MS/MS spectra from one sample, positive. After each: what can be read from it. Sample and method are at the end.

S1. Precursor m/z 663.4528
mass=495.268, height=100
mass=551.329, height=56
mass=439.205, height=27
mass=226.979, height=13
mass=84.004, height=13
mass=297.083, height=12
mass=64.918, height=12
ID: Likely Tris(2,4-di-tert-butylphenyl)phosphate, CC(C)(C)c1ccc(OP(=O)(Oc2ccc(C(C)(C)C)cc2C(C)(C)C)Oc2ccc(C(C)(C)C)cc2C(C)(C)C)c(C(C)(C)C)c1 or a close isomer (C42H63O4P, [M+H]+). Class: Organic phosphoric acids and derivatives. Elutes at 751 s. Collision energy 27.5.
Assigned peaks: 551.329 C34H48O4P+ | 495.268 C30H40O4P+ | 439.205 C26H32O4P+
Structure candidates for C42H63O4P [M+H]+, most likely first: Tris(2,4-di-tert-butylphenyl)phosphate, CC(C)(C)c1ccc(OP(=O)(Oc2ccc(C(C)(C)C)cc2C(C)(C)C)Oc2ccc(C(C)(C)C)cc2C(C)(C)C)c(C(C)(C)C)c1 (0.38) | tris(3,5-ditert-butylphenyl) phosphate, CC(C)(C)c1cc(OP(=O)(Oc2cc(C(C)(C)C)cc(C(C)(C)C)c2)Oc2cc(C(C)(C)C)cc(C(C)(C)C)c2)cc(C(C)(C)C)c1 (0.04) | not listed (0.58)

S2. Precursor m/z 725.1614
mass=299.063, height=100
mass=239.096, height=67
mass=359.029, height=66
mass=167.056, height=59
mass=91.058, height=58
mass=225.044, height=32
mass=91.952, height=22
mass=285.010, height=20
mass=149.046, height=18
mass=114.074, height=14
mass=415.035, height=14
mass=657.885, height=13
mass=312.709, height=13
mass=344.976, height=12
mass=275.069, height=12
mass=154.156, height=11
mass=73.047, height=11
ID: Reads as siloxane background ion. Elutes at 757 s. Collision energy 27.5.

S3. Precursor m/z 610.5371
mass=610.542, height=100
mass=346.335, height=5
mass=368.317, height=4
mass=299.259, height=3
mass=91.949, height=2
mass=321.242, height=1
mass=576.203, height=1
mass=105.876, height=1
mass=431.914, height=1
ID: Candidate ion formulas, none certain: C37H72NO5+ (score 0.48, explains 63%). Elutes at 806 s. Collision energy 27.5.

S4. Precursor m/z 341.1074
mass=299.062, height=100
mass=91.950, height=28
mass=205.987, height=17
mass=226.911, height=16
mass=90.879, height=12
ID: Ion formula probably C12H21O11+. Elutes at 751 s. Collision energy 27.5.
Assigned peaks: 299.062 C9H15O11+ loss of C3H6

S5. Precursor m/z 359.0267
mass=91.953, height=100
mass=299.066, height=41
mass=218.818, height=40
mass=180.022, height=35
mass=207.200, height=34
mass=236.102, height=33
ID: Ion formula probably C24H8O2P+. Possibly formed in the source. Some main peaks are unassigned, so the spectrum may be mixed. Elutes at 757 s. Collision energy 27.5.

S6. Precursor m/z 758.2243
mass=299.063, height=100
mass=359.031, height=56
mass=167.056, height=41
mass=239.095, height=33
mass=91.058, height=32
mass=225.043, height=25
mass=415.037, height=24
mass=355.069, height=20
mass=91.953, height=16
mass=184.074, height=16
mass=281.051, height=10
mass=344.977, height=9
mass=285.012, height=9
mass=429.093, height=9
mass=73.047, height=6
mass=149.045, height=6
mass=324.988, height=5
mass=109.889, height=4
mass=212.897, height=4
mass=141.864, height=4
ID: Reads as siloxane background ion. Elutes at 769 s. Collision energy 27.5.

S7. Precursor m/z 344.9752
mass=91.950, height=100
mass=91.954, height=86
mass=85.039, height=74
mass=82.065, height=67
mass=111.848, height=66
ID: Reads as inorganic or metal-containing ion. Elutes at 754 s. Collision energy 27.5.

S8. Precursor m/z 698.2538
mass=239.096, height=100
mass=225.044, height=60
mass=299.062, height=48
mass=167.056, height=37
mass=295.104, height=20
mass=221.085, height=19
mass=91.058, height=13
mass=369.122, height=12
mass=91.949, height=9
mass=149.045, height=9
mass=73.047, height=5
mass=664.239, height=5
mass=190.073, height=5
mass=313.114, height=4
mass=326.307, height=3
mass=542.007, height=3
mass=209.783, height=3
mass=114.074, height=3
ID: Reads as siloxane background ion. Elutes at 802 s. Collision energy 27.5.

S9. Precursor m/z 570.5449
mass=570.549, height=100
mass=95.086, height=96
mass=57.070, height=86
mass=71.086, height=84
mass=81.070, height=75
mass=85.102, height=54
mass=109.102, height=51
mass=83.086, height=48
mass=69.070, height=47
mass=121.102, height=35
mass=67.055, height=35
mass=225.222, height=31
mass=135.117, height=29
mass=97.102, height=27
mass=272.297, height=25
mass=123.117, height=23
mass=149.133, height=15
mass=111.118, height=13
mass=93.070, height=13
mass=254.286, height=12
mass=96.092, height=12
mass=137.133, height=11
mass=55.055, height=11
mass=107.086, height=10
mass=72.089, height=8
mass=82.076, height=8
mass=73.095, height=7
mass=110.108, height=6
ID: Candidate ion formulas, none certain: C35H72NO4+ (score 0.88, explains 97%). Assuming C35H72NO4+: fragments: 272.297 C17H38NO+, 254.286 C17H36N+, 225.222 C15H29O+, 149.133 C11H17+, 137.133 C10H17+, 135.117 C10H15+, 123.117 C9H15+, 121.102 C9H13+, 111.118 C8H15+, 109.102 C8H13+, 107.086 C8H11+, 97.102 C7H13+, 95.086 C7H11+, 93.070 C7H9+, 85.102 C6H13+, 83.086 C6H11+, 81.070 C6H9+, 71.086 C5H11+, 69.070 C5H9+, 67.055 C5H7+, 57.070 C4H9+, 55.055 C4H7+. Elutes at 806 s. Collision energy 27.5.

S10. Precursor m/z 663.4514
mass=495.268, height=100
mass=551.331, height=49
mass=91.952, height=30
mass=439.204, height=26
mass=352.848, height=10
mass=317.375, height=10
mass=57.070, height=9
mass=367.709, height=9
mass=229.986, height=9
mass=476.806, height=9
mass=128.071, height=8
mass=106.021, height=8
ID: [M+H]+ of C42H63O4P, probably Tris(2,4-di-tert-butylphenyl)phosphate, CC(C)(C)c1ccc(OP(=O)(Oc2ccc(C(C)(C)C)cc2C(C)(C)C)Oc2ccc(C(C)(C)C)cc2C(C)(C)C)c(C(C)(C)C)c1. This scan alone may not settle the call. Elutes at 803 s. Collision energy 27.5.
Assigned peaks: 551.331 C34H48O4P+ | 495.268 C30H40O4P+ | 439.204 C26H32O4P+ | 57.070 C4H9+ (piece *C(C)(C)C)
Structure candidates for C42H63O4P [M+H]+, most likely first: Tris(2,4-di-tert-butylphenyl)phosphate, CC(C)(C)c1ccc(OP(=O)(Oc2ccc(C(C)(C)C)cc2C(C)(C)C)Oc2ccc(C(C)(C)C)cc2C(C)(C)C)c(C(C)(C)C)c1 (0.71) | tris(3,5-ditert-butylphenyl) phosphate, CC(C)(C)c1cc(OP(=O)(Oc2cc(C(C)(C)C)cc(C(C)(C)C)c2)Oc2cc(C(C)(C)C)cc(C(C)(C)C)c2)cc(C(C)(C)C)c1 (0.04) | not listed (0.25)

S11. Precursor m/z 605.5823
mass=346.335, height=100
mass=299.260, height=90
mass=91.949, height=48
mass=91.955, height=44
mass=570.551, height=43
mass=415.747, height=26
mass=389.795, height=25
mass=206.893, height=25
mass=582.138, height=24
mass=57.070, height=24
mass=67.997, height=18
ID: Mass differences fit H2O + NH3 to 570.551. Elutes at 806 s. Collision energy 27.5.

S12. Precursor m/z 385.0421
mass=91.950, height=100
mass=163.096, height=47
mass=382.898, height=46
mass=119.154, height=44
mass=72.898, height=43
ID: Reads as inorganic or metal-containing ion. Elutes at 754 s. Collision energy 27.5.

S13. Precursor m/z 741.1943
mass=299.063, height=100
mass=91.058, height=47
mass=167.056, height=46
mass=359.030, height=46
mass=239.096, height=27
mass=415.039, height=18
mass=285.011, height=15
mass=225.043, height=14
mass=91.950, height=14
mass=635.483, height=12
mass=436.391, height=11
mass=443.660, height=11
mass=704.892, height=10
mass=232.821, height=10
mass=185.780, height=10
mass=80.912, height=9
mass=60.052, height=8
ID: Reads as siloxane background ion. Elutes at 756 s. Collision energy 27.5.

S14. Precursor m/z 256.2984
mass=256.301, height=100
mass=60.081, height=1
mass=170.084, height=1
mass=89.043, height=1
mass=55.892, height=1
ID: Ion formula probably C17H38N+. Elutes at 804 s. Collision energy 27.5.

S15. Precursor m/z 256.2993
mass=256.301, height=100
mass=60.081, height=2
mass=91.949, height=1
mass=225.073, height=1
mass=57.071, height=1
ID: Likely Trimethyltetradecylammonium, CCCCCCCCCCCCCC[N+](C)(C)C or a close isomer (C17H38N, [M]+). Class: Organonitrogen compounds. Elutes at 751 s. Collision energy 27.5.
Assigned peaks: 256.301 C17H38N+ precursor | 60.081 C3H10N+ | 57.071 C4H9+
Structure candidates for C17H38N [M]+, most likely first: Trimethyltetradecylammonium, CCCCCCCCCCCCCC[N+](C)(C)C (0.77) | not listed (0.23)

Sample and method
Acquired on: Thermo Q Exactive Orbitrap
Sample: run type: blank
Study: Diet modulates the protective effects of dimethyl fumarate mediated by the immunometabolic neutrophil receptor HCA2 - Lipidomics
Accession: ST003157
